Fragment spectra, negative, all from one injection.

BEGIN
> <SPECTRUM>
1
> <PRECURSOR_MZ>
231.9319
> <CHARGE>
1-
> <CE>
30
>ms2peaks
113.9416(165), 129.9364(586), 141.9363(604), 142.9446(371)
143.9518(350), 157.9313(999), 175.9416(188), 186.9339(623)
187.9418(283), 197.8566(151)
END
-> Likely inorganic or metal-containing ion. Eluted at 7.5 min.

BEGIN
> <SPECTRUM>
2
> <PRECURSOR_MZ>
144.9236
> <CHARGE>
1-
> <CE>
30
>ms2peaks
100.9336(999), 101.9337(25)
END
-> Likely inorganic or metal-containing ion. This scan alone may not settle the call. Eluted at 7.5 min.

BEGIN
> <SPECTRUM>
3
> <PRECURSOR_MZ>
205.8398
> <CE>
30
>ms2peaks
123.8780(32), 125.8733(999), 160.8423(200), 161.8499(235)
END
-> Likely inorganic or metal-containing ion. Eluted at 7.5 min.

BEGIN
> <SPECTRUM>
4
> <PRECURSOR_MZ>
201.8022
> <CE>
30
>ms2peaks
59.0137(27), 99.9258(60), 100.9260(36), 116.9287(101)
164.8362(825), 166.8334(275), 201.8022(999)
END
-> Likely inorganic or metal-containing ion. Eluted at 7.5 min.

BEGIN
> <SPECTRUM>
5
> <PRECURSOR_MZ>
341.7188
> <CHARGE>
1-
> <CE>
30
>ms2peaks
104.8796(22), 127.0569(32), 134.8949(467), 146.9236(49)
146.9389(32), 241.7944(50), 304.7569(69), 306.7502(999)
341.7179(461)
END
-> Likely inorganic or metal-containing ion. Eluted at 7.5 min.

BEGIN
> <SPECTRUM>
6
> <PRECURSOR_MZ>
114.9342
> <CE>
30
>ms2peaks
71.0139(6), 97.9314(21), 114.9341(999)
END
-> Likely inorganic or metal-containing ion. This scan alone may not settle the call. Eluted at 7.5 min.

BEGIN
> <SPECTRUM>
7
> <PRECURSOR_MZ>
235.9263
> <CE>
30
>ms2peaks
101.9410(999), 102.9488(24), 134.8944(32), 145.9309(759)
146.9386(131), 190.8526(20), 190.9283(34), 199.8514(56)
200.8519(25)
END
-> Likely inorganic or metal-containing ion. Eluted at 7.5 min.

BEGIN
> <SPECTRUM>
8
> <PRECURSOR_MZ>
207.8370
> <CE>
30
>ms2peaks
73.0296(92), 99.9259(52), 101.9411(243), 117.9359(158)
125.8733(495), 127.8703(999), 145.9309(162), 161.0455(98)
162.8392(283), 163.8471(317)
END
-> Likely inorganic or metal-containing ion. The spectrum may be mixed. Eluted at 7.5 min.

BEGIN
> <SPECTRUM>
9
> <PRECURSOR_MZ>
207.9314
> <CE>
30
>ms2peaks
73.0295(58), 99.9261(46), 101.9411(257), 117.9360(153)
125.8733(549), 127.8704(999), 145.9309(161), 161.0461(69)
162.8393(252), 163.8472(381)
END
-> Likely inorganic or metal-containing ion. The spectrum may be mixed. Eluted at 7.5 min.

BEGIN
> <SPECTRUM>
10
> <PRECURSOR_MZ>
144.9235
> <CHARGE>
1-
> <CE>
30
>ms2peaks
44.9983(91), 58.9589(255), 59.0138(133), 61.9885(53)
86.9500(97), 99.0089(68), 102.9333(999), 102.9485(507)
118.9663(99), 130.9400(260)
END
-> Likely inorganic or metal-containing ion. Eluted at 7.5 min.

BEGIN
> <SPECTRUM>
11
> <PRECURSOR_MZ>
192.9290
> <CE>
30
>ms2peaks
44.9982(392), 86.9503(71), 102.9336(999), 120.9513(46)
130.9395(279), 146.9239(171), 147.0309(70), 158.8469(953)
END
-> Likely inorganic or metal-containing ion. Eluted at 7.5 min.

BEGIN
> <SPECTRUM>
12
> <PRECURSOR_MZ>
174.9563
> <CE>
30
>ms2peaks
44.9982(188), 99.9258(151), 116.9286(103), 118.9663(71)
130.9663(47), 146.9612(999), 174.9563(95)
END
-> Likely inorganic or metal-containing ion. Eluted at 7.5 min.

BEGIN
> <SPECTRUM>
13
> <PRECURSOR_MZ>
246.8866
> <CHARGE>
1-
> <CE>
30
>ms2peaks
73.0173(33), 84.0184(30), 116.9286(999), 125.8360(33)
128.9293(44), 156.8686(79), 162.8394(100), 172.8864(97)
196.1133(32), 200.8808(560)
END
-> Likely inorganic or metal-containing ion. Eluted at 7.5 min.

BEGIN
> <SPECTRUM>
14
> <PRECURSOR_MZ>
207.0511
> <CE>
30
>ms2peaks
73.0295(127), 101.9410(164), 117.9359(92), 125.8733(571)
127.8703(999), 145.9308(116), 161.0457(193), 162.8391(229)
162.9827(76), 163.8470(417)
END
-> The ion is C7H11O7-. Much of the strong signal is not assigned to this ion. The spectrum may be mixed. Eluted at 7.5 min.

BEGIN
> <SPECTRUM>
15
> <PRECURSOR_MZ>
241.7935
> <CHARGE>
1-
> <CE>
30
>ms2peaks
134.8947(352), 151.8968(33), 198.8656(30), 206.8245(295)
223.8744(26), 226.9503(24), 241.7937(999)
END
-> Likely inorganic or metal-containing ion. Eluted at 7.5 min.

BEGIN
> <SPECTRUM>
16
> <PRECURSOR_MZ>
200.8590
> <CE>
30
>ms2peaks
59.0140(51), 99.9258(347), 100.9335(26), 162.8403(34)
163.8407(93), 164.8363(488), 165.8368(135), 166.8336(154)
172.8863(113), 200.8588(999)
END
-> Likely inorganic or metal-containing ion. Eluted at 7.5 min.

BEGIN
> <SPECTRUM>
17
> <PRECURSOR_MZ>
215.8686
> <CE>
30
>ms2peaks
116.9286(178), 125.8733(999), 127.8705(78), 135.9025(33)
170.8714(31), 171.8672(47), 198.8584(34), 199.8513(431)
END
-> Likely inorganic or metal-containing ion. Eluted at 7.5 min.

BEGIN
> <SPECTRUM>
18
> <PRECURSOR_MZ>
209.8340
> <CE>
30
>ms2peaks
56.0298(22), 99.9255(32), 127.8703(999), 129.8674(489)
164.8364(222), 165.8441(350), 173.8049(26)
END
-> Likely inorganic or metal-containing ion. Eluted at 7.5 min.

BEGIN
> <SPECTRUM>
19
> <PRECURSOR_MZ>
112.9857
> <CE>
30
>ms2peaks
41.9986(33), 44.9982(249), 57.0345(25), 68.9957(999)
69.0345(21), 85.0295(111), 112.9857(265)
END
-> Likely Trifluoroacetic acid, O=C(O)C(F)(F)F (C2HF3O2, [M-H]-). Class: Carboxylic acids and derivatives. This scan alone may not settle the call. Eluted at 7.5 min.
Annotated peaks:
- 112.9857 = C2F3O2- precursor
- 68.9957 = CF3-
Possible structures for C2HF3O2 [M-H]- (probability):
- Trifluoroacetic acid, O=C(O)C(F)(F)F 78%
- none of these 22%

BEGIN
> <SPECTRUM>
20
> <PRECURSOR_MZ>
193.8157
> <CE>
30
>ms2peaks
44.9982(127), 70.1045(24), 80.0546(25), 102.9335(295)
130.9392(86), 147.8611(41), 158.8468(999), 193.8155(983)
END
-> Likely inorganic or metal-containing ion. Eluted at 7.5 min.

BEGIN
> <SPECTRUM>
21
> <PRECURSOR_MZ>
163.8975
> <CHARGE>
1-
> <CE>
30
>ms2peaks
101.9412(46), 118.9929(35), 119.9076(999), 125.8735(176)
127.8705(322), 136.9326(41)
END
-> Likely inorganic or metal-containing ion. Eluted at 7.5 min.

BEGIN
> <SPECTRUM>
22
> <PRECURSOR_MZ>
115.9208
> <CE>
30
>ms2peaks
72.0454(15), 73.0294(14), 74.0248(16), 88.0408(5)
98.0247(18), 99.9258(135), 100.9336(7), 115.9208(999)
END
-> Likely inorganic or metal-containing ion. This scan alone may not settle the call. Eluted at 7.5 min.

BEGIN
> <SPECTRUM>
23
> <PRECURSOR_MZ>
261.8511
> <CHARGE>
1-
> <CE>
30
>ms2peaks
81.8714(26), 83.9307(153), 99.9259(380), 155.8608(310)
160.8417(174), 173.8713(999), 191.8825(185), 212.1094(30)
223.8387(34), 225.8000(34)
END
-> Likely inorganic or metal-containing ion. Eluted at 7.5 min.

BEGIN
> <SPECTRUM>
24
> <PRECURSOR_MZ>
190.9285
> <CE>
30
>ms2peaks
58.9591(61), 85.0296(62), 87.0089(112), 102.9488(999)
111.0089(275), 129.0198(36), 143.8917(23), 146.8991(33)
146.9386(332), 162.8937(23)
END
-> Likely inorganic or metal-containing ion. Eluted at 7.5 min.

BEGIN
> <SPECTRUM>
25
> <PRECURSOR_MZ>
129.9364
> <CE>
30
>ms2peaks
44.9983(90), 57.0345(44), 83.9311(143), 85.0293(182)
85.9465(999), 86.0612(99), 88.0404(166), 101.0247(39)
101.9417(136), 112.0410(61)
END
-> Likely inorganic or metal-containing ion. Eluted at 7.5 min.

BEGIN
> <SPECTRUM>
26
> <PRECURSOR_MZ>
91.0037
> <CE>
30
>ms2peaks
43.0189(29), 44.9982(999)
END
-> The ion is C2H3O4-. This scan alone may not settle the call. Eluted at 7.5 min.
Annotated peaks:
- 44.9982 = CHO2-

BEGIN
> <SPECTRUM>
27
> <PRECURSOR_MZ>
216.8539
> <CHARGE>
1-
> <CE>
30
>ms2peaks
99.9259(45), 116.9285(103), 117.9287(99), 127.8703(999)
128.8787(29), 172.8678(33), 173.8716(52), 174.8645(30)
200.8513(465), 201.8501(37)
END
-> Likely inorganic or metal-containing ion. Eluted at 7.5 min.

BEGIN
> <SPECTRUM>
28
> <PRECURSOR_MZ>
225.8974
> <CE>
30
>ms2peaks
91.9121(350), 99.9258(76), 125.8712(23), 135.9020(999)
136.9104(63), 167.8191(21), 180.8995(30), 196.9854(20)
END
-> Likely inorganic or metal-containing ion. Eluted at 7.6 min.

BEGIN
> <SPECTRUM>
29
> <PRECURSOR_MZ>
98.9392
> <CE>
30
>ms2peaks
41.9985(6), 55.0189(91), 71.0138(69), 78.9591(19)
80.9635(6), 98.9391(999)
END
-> No formula scored well. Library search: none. Eluted at 7.6 min.

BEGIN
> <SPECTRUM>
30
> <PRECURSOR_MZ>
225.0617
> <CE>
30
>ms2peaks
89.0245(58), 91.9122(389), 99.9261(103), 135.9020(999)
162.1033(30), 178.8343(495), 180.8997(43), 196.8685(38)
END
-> Likely inorganic or metal-containing ion. Eluted at 7.6 min.

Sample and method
Species: Lacticaseibacillus casei
Mass spectrometer: Thermo Orbitrap Exploris 120
Material: bacterial cells
Method: negative ion mode, reversed phase
Treatment: hydrogen peroxide oxidative stress
Genotype: wild type
Time: 2 hours
Dose: 1.5 mM
Medium: MRS
Project: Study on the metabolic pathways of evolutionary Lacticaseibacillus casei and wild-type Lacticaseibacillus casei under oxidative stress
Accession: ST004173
